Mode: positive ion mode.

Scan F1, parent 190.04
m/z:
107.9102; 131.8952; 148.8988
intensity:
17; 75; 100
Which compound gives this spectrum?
Reads as inorganic or metal-containing ion. A better scan would help confirm this. It comes off at 285 s.

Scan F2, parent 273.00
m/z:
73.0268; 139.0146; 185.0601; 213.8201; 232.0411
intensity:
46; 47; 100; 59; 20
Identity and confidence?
Reads as inorganic or metal-containing ion. A better scan would help confirm this. It comes off at 287 s.

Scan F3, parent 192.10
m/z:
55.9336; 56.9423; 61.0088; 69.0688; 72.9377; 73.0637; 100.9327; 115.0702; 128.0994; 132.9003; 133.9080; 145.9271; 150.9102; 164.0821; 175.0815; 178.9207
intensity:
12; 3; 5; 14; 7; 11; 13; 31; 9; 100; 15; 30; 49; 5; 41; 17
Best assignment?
Reads as inorganic or metal-containing ion. A better scan would help confirm this. It comes off at 296 s.

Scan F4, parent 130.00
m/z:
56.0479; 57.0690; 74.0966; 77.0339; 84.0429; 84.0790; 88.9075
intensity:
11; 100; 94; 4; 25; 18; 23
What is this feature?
Reads as inorganic or metal-containing ion. A better scan would help confirm this. It comes off at 297 s.

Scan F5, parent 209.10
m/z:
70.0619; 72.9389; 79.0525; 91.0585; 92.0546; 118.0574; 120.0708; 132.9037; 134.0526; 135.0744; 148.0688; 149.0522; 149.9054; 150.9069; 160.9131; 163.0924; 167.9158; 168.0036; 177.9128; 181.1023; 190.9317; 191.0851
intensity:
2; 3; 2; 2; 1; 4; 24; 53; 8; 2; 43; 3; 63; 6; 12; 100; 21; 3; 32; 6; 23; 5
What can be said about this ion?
Reads as inorganic or metal-containing ion. A better scan would help confirm this. The spectrum may be mixed. It comes off at 297 s.

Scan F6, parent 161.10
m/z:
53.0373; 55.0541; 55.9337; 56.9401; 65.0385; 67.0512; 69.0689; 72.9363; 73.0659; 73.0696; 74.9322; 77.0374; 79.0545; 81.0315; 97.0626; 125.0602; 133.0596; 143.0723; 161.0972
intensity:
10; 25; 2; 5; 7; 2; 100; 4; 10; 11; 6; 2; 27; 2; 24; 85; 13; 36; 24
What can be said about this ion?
Reads as inorganic or metal-containing ion. A better scan would help confirm this. It comes off at 299 s.

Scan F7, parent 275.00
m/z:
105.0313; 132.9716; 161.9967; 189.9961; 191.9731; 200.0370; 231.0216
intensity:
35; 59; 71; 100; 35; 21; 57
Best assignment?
Reads as inorganic or metal-containing ion. A better scan would help confirm this. It comes off at 300 s.

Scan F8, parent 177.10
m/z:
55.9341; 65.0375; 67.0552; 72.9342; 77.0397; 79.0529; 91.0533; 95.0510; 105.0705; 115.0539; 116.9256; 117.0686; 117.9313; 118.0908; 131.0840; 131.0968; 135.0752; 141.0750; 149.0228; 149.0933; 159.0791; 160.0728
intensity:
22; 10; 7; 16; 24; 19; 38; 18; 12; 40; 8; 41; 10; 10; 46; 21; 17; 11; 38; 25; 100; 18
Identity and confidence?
Low-mass fragments fit 115.0539 C9H7+. Formula: undetermined. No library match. It comes off at 302 s.

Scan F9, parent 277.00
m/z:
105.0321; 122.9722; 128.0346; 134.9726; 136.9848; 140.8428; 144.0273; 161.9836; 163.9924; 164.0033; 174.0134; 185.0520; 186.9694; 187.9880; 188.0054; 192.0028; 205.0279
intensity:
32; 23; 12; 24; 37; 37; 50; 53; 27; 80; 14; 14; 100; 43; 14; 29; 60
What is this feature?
Reads as inorganic or metal-containing ion. A better scan would help confirm this. It comes off at 302 s.

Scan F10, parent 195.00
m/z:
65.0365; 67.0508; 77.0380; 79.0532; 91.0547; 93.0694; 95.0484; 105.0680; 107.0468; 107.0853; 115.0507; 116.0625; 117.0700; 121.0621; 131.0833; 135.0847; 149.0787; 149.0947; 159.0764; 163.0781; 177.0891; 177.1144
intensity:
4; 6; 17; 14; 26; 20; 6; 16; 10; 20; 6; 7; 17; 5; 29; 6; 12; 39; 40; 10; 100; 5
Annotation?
Formula: undetermined. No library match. It comes off at 302 s.

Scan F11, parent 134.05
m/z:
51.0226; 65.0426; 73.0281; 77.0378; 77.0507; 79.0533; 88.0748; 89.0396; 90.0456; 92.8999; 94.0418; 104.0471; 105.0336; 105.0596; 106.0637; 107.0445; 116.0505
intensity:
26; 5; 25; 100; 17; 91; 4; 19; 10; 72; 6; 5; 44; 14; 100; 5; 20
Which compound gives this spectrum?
Reads as inorganic or metal-containing ion. A better scan would help confirm this. It comes off at 304 s.

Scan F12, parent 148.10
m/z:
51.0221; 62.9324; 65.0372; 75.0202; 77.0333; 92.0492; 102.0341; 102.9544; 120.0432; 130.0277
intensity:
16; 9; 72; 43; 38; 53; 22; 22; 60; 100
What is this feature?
Reads as inorganic or metal-containing ion. A better scan would help confirm this. It comes off at 306 s.

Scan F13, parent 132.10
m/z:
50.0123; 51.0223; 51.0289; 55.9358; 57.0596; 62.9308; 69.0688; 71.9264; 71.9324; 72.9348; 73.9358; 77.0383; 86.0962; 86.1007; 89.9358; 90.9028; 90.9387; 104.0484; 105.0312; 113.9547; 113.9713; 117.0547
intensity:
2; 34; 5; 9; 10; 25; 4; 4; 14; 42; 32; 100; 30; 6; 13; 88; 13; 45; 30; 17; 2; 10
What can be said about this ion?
Low-mass fragments fit 86.0962 C5H12N+. Commonly read as 86.0962 (leucine or isoleucine immonium), though other structures fit. Formula: undetermined. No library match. The spectrum may be mixed. It comes off at 307 s.

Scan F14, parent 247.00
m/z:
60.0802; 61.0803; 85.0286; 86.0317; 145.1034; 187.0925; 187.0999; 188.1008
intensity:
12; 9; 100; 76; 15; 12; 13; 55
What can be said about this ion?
Reads as inorganic or metal-containing ion. A better scan would help confirm this. It comes off at 308 s.

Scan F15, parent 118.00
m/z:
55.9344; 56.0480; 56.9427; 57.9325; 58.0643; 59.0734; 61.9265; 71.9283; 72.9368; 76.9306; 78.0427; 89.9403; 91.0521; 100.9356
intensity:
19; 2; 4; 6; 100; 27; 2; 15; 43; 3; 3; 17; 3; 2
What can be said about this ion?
Reads as inorganic or metal-containing ion. It comes off at 312 s.

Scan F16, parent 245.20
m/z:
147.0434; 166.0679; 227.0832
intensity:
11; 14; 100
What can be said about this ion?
Reads as inorganic or metal-containing ion. A better scan would help confirm this. It comes off at 318 s.

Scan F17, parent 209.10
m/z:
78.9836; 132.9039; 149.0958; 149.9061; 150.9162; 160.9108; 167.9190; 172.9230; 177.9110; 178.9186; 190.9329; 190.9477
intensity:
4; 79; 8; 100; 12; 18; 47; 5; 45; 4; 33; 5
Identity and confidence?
Reads as inorganic or metal-containing ion. It comes off at 321 s.

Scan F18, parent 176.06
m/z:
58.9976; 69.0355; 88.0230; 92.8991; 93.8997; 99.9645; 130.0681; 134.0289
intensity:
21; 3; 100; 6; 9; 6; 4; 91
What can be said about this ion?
Reads as inorganic or metal-containing ion. A better scan would help confirm this. It comes off at 324 s.

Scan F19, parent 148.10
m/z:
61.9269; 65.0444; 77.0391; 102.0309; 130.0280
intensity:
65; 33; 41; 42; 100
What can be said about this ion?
Reads as inorganic or metal-containing ion. A better scan would help confirm this. It comes off at 327 s.

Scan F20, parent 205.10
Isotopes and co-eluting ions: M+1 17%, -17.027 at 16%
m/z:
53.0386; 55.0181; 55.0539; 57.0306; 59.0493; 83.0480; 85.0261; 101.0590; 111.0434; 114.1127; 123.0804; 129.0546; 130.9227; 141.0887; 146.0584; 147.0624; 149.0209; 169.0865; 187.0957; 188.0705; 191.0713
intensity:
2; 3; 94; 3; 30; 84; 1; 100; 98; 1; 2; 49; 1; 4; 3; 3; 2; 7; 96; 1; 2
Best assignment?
Reads as inorganic or metal-containing ion. A better scan would help confirm this. It comes off at 328 s.

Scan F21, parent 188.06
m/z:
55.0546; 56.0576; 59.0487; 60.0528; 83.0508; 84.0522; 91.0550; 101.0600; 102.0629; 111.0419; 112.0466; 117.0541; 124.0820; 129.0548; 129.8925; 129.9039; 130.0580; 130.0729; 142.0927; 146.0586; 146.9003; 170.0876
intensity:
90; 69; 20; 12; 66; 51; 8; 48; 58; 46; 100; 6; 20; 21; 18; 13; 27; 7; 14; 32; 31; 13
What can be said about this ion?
Reads as inorganic or metal-containing ion. A better scan would help confirm this. It comes off at 329 s.

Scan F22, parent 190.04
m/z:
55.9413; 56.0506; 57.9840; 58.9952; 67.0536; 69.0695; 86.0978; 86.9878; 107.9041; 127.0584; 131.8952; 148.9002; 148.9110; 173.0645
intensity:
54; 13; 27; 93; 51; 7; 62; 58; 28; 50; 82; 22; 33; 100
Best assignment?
Reads as inorganic or metal-containing ion. A better scan would help confirm this. It comes off at 329 s.

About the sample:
Organism: Mus musculus
MS platform: ABI Sciex 5600 TripleTOF
Genotype: wild type
Treatment: none (chow diet)
Material: serum
Run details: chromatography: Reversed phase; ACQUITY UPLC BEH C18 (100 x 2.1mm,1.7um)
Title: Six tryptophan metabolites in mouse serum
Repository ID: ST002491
